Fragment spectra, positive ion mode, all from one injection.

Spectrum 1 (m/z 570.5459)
93.070 25 C7H9+
95.085 224 C7H11+
96.092 23
97.101 62 C7H13+
107.085 28 C8H11+
109.101 144 C8H13+
110.107 17
111.117 32 C8H15+
121.101 107 C9H13+
123.117 79 C9H15+
125.133 18 C9H17+
135.117 111 C10H15+
137.132 43 C10H17+
149.132 52 C11H17+
151.148 20 C11H19+
158.192 18
172.207 20
207.211 22 C15H27+
225.221 144 C15H29O+
254.286 75
272.296 159
570.547 999 precursor
Interpretation: Best ion formula, uncertain: C35H72NO4+. This scan alone may not settle the call. It comes off at 22.6 min.

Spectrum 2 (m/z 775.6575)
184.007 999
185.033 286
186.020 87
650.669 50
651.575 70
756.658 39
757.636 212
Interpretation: Best ion formula, uncertain: C44H90N2O6P+. What was isolated is the M+2 isotope of that ion. It comes off at 22.7 min.

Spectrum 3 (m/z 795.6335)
146.982 128 C2H5NaO4P+
572.576 24
590.588 27
612.569 999
736.561 461 C41H80NNaO6P+ (C3H9N lost)
795.634 41 precursor
Interpretation: Likely formula C44H89N2O6P ([M+Na]+, ion C44H89N2NaO6P+). Likely class: Sphingolipids. It comes off at 22.7 min.

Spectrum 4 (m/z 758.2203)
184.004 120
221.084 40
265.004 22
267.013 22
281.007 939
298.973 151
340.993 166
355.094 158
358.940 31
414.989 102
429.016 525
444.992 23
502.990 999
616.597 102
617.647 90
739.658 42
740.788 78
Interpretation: Reads as siloxane background ion. This scan alone may not settle the call. It comes off at 22.8 min.

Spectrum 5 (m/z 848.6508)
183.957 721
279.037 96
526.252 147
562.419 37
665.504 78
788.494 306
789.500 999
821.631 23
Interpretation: Best ion formula, uncertain: C50H91NO7P+. This scan alone may not settle the call. Some main peaks are unassigned, so the spectrum may be mixed. It comes off at 22.8 min.

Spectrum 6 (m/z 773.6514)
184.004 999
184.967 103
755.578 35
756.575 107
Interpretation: Best ion formula, uncertain: C44H90N2O6P+. It comes off at 22.8 min.

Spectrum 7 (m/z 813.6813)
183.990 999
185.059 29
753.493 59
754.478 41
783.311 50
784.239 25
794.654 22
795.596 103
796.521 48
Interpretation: The ion is C47H94N2O6P+. This scan alone may not settle the call. Some main peaks are unassigned, so the spectrum may be mixed. It comes off at 22.8 min.

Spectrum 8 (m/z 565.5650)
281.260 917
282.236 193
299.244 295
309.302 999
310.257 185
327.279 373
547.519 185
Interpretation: The ion is C36H73N2O2+. This scan alone may not settle the call. It comes off at 22.8 min.

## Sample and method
Instrument: LTQ Velos ETD
Sample: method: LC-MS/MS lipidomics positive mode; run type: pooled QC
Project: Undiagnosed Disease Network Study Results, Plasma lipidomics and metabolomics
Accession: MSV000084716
